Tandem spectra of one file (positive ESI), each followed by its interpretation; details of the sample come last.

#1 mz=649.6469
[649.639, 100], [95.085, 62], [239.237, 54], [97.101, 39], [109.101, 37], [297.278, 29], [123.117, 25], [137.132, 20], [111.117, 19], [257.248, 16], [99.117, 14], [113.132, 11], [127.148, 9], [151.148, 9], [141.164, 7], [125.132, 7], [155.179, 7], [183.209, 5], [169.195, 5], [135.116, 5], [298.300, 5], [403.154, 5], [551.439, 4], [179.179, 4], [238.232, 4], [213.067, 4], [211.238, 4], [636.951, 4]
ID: Tentative formulas, best first: C43H85O3+ (score 0.86, explains 94%). If right, neutral C43H84O3, [M+H]+. Under C43H85O3+: fragments: 297.278 C19H37O2+, 257.248 C16H33O2+, 239.237 C16H31O+, 179.179 C13H23+, 169.195 C12H25+, 155.179 C11H23+, 151.148 C11H19+, 141.164 C10H21+, 137.132 C10H17+, 135.116 C10H15+, 127.148 C9H19+, 125.132 C9H17+, 123.117 C9H15+, 113.132 C8H17+, 111.117 C8H15+, 109.101 C8H13+, 99.117 C7H15+, 97.101 C7H13+, 95.085 C7H11+. Elutes at 4163 s.

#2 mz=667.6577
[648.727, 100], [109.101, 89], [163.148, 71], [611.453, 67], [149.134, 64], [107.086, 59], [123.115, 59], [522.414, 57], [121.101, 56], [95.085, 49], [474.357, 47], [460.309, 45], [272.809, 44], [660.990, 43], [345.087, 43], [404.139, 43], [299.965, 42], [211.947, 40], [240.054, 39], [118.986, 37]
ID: Tentative composition C43H87O4+. A better scan would help confirm this. Elutes at 4166 s.

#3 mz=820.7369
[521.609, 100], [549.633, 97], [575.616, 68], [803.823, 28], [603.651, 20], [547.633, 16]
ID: Tentative composition C51H98NO6+. A better scan would help confirm this. Elutes at 4171 s.

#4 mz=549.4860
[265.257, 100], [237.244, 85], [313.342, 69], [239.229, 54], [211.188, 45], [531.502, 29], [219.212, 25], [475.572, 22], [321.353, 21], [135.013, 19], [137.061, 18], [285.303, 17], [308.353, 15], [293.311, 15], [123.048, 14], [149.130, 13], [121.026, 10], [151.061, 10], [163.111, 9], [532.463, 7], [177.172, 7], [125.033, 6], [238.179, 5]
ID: Ion formula C35H65O4+; adduct and structure open. A better scan would help confirm this. Elutes at 4178 s.

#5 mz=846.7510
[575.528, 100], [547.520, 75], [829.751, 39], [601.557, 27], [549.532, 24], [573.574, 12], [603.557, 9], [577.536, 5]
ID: Tentative composition C53H100NO6+. A better scan would help confirm this. Elutes at 4180 s.
Annotated peaks: 575.528 = C37H69NO3+•; 601.557 = C40H73O3+; 829.751 = C53H99NO5+•

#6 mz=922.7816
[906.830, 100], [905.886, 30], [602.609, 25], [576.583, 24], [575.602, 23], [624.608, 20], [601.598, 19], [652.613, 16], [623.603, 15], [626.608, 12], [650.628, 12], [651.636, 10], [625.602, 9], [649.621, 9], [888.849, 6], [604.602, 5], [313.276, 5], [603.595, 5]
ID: Tentative composition C59H104NO6+. Elutes at 4184 s.

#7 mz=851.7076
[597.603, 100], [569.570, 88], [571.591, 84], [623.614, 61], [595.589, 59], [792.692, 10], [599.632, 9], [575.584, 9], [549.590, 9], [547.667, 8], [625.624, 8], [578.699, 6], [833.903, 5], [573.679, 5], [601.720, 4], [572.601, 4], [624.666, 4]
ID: Tentative composition C53H96NaO6+. A better scan would help confirm this. Elutes at 4190 s.

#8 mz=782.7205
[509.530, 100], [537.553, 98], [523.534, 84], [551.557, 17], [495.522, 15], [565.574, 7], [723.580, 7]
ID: Tentative composition C48H96NO6+. Elutes at 4196 s.
Annotated peaks: 509.530 = C34H69O2+

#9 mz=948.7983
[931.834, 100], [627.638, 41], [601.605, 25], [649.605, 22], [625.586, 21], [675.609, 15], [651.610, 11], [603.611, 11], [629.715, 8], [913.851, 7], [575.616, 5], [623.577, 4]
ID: Tentative composition C61H106NO6+. Elutes at 4197 s.

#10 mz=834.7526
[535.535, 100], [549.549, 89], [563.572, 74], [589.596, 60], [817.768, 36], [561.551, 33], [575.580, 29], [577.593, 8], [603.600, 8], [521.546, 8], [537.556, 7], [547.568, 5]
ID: Tentative composition C52H100NO6+. Elutes at 4199 s.

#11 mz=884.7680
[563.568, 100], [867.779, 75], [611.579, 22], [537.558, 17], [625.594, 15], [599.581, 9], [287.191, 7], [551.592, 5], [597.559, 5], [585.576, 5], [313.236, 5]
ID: Tentative composition C56H102NO6+. A better scan would help confirm this. Elutes at 4201 s.

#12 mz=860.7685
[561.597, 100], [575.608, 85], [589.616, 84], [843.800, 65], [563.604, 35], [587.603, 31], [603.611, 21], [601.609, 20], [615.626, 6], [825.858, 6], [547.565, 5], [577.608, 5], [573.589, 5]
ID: Tentative composition C54H102NO6+. A better scan would help confirm this. Elutes at 4209 s.

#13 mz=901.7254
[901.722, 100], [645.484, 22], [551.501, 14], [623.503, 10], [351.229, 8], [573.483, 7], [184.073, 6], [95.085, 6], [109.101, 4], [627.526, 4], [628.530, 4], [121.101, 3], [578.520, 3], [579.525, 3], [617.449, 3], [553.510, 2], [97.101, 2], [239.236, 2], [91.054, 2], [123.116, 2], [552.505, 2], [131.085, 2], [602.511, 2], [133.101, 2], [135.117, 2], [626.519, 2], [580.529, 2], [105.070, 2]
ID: Tentative composition C57H98NaO6+. Elutes at 4216 s.
Annotated peaks: 91.054 = C7H7+; 95.085 = C7H11+; 97.101 = C7H13+; 105.070 = C8H9+; 109.101 = C8H13+; 121.101 = C9H13+; 123.116 = C9H15+; 131.085 = C10H11+; 133.101 = C10H13+; 135.117 = C10H15+; 184.073 = C9H12O4+•; 239.236 = C16H31O+; 351.229 = C22H32NaO2+; 573.483 = C35H66NaO4+; 623.503 = C41H67O4+; 645.484 = C41H66NaO4+; 901.722 = C57H98NaO6+ precursor

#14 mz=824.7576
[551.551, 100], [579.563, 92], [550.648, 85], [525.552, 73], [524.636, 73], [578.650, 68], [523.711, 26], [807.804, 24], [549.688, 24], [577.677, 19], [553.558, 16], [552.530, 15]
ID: Tentative composition C51H100NO6+. The selected precursor is its M+2 isotope peak. Elutes at 4220 s.

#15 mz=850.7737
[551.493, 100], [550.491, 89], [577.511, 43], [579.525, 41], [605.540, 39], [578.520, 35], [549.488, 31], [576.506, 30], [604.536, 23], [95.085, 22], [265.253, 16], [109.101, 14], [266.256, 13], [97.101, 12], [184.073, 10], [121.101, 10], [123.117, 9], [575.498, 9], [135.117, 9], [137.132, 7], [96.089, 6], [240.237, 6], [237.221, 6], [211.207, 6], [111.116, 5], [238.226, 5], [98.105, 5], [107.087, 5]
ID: Tentative composition C53H102NO6+. The selected precursor is its M+2 isotope peak. Elutes at 4223 s.

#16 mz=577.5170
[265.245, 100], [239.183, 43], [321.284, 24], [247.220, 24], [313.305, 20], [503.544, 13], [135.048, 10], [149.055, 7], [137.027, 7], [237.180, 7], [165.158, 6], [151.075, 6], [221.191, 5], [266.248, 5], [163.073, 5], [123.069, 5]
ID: Tentative composition C37H69O4+. A better scan would help confirm this. Elutes at 4224 s.

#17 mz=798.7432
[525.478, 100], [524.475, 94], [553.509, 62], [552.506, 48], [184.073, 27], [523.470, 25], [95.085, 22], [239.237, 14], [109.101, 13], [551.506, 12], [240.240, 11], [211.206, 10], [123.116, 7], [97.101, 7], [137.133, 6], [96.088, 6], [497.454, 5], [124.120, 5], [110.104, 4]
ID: Tentative composition C49H98NO6+. The selected precursor is its M+2 isotope peak. Elutes at 4224 s.

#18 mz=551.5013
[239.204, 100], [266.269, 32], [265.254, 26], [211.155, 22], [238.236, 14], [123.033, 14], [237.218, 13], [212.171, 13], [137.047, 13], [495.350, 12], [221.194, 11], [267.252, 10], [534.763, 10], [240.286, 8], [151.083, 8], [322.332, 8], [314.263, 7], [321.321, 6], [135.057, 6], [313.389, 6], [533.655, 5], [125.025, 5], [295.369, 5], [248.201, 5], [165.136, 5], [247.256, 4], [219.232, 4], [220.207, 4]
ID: Ion formula C35H67O4+; adduct and structure open. A better scan would help confirm this. Elutes at 4226 s.

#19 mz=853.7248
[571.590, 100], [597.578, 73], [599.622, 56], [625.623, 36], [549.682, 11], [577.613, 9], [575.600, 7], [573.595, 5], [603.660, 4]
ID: Ion formula C53H98NaO6+; adduct and structure open. A better scan would help confirm this. Elutes at 4230 s.

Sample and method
Source: Homo sapiens
Mass spectrometer: LTQ Orbitrap Velos
This injection: treatment: MERS-CoV delta4b mutant infection; time: 24 hours; method: lipidomics, positive mode; material: Calu-3 2B4 cells
Title: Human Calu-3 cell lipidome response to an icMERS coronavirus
